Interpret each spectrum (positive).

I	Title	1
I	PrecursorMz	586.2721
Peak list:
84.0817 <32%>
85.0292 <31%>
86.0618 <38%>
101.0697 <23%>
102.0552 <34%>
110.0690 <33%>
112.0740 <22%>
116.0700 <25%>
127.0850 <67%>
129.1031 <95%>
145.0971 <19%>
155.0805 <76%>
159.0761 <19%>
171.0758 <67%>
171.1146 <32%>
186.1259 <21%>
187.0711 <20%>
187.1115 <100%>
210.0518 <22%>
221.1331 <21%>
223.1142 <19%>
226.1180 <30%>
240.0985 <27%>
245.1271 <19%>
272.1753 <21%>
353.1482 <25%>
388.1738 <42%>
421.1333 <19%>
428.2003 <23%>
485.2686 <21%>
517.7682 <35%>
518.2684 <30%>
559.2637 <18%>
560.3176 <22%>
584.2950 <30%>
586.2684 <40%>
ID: Fragments with one fitting formula: 171.0758 C7H11N2O3+, 159.0761 C6H11N2O3+, 145.0971 C6H13N2O2+, 129.1031 C6H13N2O+, 116.0700 C5H10NO2+, 102.0552 C4H8NO2+, 85.0292 C4H5O2+, 84.0817 C5H10N+. No confident formula. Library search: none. RT = 134 s

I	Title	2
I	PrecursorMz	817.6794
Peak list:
86.0977 <5%>
184.0726 <100%> C5H15NO4P+
184.8950 <5%>
185.0770 <7%>
186.0851 <10%>
200.9494 <8%>
208.9966 <5%> C4H6N2O6P+
210.1627 <7%>
253.2765 <8%>
310.9286 <8%>
336.8554 <7%>
338.9402 <6%>
357.1442 <5%>
362.8556 <5%>
391.9166 <5%>
406.2273 <5%>
406.9754 <5%>
437.1885 <8%>
488.8887 <4%>
499.1677 <11%>
540.9601 <5%>
554.9661 <5%>
563.5073 <6%>
571.5289 <13%>
694.4867 <9%>
695.5711 <6%> C37H80N2O7P+
733.0967 <4%>
734.8277 <5%>
736.6591 <6%> C42H91NO6P+ loss of C4H3NO
743.5809 <5%>
745.6300 <5%>
754.5782 <9%>
786.6617 <4%>
800.8326 <5%>
802.8118 <4%>
814.8235 <9%>
ID: Ion C46H94N2O7P+, likely [M+NH4]+ of C46H90NO7P; structure open. Likely class: Glycerophospholipids. Estimated probability 0.74. RT = 405 s

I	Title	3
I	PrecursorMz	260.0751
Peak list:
100.0757 <8%>
107.0880 <7%>
114.0947 <12%>
115.0560 <9%>
116.9338 <8%>
119.0482 <9%> C8H7O+
120.0740 <11%>
120.0930 <10%>
136.9224 <8%>
142.0659 <10%> C10H8N+
156.0818 <8%>
157.0955 <12%>
159.0273 <24%>
162.9209 <11%>
166.0636 <8%>
178.9141 <5%>
183.0735 <11%>
184.0326 <12%>
194.0591 <38%> C13H8NO+ loss of CH6OS
195.0610 <8%>
199.0748 <11%> C13H11O2+ loss of CH3NS
200.0521 <15%> C12H10NS+ loss of C2H4O2
202.0287 <14%>
205.9799 <11%>
213.0550 <6%>
219.0017 <7%>
221.0816 <8%>
228.0470 <100%> C13H10NOS+ loss of CH4O
235.0663 <5%>
245.0225 <7%>
245.0509 <14%> C13H11NO2S+•
ID: Best ion formula, uncertain: C14H14NO2S+. This scan alone may not settle the call. Estimated probability 0.77. RT = 334 s

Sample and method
Acquired on: maXis
Study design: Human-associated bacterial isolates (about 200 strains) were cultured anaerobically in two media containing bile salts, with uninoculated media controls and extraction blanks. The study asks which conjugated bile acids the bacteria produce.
Strain: Fusobacterium ulcerans, 12_1B
Run type: medium control
Method: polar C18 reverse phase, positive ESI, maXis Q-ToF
Medium: fecal culture medium with bile salts
Time: 72 h anaerobic incubation
Extract: methanol
Dataset: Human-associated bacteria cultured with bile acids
